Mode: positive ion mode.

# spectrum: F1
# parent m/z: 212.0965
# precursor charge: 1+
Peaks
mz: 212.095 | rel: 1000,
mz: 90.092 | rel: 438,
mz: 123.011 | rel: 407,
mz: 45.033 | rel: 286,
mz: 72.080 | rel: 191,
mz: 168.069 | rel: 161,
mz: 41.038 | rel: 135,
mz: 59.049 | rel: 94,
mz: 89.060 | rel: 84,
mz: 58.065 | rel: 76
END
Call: The ion is C7H18NO4S+. Class: Organic sulfonic acids and derivatives. Observed at 417 s.
Chance of each structure for C7H17NO4S [M+H]+: C[N+](C)(CCO)CCCS(=O)(=O)[O-], p=0.30 | none of these, p=0.70
Peak assignments: 41.038 C3H5+ | 45.033 C2H5O+ | 58.065 C3H8N+ | 59.049 C3H7O+ | 72.080 C4H10N+ | 89.060 C4H9O2+ | 90.092 C4H12NO+ | 123.011 C3H7O3S+ (loss of C4H11NO) | 168.069 C5H14NO3S+ (loss of C2H4O) | 212.095 C7H18NO4S+ precursor

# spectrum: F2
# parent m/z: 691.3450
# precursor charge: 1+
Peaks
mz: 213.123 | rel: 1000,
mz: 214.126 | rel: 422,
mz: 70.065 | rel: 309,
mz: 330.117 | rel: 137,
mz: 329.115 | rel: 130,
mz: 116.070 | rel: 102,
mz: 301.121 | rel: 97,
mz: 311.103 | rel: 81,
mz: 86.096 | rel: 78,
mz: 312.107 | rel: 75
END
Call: Tentative composition C30H52N5O11S+. The selected precursor is its M+1 isotope peak. Observed at 442 s.

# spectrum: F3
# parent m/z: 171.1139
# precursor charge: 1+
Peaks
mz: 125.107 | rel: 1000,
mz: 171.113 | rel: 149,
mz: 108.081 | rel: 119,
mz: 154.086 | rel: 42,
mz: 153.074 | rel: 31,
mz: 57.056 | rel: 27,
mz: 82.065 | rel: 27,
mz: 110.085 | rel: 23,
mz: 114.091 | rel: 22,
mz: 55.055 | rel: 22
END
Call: Ion C8H15N2O2+, likely [M+H]+ of C8H14N2O2; structure open. Class: Carboxylic acids and derivatives. Observed at 464 s.
Peak assignments: 108.081 C7H10N+ (loss of CH5NO2) | 125.107 C7H13N2+ (loss of CH2O2) | 154.086 C8H12NO2+ (loss of NH3) | 171.113 C8H15N2O2+ precursor

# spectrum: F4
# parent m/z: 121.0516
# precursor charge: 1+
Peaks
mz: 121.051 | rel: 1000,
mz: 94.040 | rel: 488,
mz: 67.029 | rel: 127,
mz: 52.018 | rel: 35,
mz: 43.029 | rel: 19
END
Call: [M+H]+ of C5H4N4, probably Purine, c1ncc2nc[nH]c2n1. Observed at 454 s.
Chance of each structure for C5H4N4 [M+H]+: Purine, c1ncc2nc[nH]c2n1, p=0.86 | none of these, p=0.14
Peak assignments: 52.018 C3H2N+ (loss of C2H3N3) | 67.029 C3H3N2+ (loss of C2H2N2) | 94.040 C4H4N3+ (loss of HCN) | 121.051 C5H5N4+ precursor

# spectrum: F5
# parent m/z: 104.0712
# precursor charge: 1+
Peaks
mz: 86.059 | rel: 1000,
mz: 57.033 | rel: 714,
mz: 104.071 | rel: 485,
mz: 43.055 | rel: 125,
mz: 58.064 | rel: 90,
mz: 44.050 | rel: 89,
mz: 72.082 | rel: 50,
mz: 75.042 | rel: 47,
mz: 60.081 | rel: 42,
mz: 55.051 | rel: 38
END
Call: Tentatively 3-aminoisobutanoic acid, CC(CN)C(=O)O or a related isomer (C4H9NO2, [M+H]+). Observed at 470 s.
Chance of each structure for C4H9NO2 [M+H]+: 3-aminoisobutanoic acid, CC(CN)C(=O)O, p=0.39 | none of these, p=0.61
Peak assignments: 43.055 C3H7+ (loss of CH3NO2) | 44.050 C2H6N+ (loss of C2H4O2) | 57.033 C3H5O+ (loss of CH5NO) | 58.064 C3H8N+ (loss of CH2O2) | 60.081 C3H10N+ (loss of CO2) | 86.059 C4H8NO+ (loss of H2O) | 104.071 C4H10NO2+ precursor

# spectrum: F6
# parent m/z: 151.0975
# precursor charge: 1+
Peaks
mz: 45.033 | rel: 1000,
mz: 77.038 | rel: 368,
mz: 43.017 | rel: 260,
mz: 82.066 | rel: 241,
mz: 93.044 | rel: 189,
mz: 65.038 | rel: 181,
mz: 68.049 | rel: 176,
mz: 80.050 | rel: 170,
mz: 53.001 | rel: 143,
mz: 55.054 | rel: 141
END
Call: Ion C6H15O4+, likely [M+H]+ of C6H14O4; structure open. Observed at 439 s.

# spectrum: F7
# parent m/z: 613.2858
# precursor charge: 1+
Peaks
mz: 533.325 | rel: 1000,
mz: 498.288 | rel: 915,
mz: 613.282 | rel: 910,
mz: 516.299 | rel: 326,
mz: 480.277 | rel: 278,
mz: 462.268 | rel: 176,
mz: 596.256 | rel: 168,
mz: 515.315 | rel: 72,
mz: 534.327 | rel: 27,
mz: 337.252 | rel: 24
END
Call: Tentatively 3-Sulfocholyltaurine, CC(CCC(=O)NCCS(=O)(=O)O)C1CCC2C3C(O)CC4CC(OS(=O)(=O)O)CCC4(C)C3CC(O)C12C or a related isomer (C26H45NO10S2, [M+NH4]+). Class: Steroids and steroid derivatives. Observed at 443 s.
Chance of each structure for C26H45NO10S2 [M+NH4]+: 3-Sulfocholyltaurine, CC(CCC(=O)NCCS(=O)(=O)O)C1CCC2C3C(O)CC4CC(OS(=O)(=O)O)CCC4(C)C3CC(O)C12C, p=0.19 | CC(CCC(=O)NCCS(=O)(=O)O)C1CCC2C3C(OS(=O)(=O)O)CC4CC(O)CCC4(C)C3CC(O)C12C, p=0.10 | CC(CCC(=O)NCCS(=O)(=O)O)C1CCC2C3C(OS(=O)(=O)O)C(O)C4CC(O)CCC4(C)C3CCC12C, p=0.04 | none of these, p=0.67
Peak assignments: 462.268 C22H40NO9+ | 515.315 C26H47N2O6S+ (loss of H2O4S) | 516.299 C26H46NO7S+ (loss of H3NO3S) | 533.325 C26H49N2O7S+ (loss of SO3) | 596.256 C26H46NO10S2+ (loss of NH3) | 613.282 C26H49N2O10S2+ precursor

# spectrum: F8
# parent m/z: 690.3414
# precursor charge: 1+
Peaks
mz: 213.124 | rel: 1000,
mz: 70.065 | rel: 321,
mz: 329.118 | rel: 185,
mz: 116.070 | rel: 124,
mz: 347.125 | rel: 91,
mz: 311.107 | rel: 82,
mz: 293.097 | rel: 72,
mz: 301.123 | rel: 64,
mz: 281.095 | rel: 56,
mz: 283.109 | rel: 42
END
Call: Ion C30H52N5O11S+, likely [M+H]+ of C30H51N5O11S; structure open. Observed at 446 s.
Chance of each structure for C30H51N5O11S [M+H]+: CSCCC(NCC(=O)C(O)C(O)C(O)CO)C(=O)NC(C)C(=O)NC(CC(C)C)C(=O)N1CCCC1C(=O)N1CCCC1C(=O)O (in silico), p=0.20 | none of these, p=0.80
Peak assignments: 70.065 C4H8N+ | 116.070 C5H10NO2+ | 213.124 C10H17N2O3+ | 281.095 C13H17N2O3S+ | 293.097 C10H17N2O8+ | 311.107 C22H15O2+ | 329.118 C10H21N2O10+

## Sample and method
Sample origin: Mus musculus
Acquired on: Agilent 6545 series quadrupole
Strain: C57BL/6
Time: day 5
Mouse group: C
Material: feces
Dataset: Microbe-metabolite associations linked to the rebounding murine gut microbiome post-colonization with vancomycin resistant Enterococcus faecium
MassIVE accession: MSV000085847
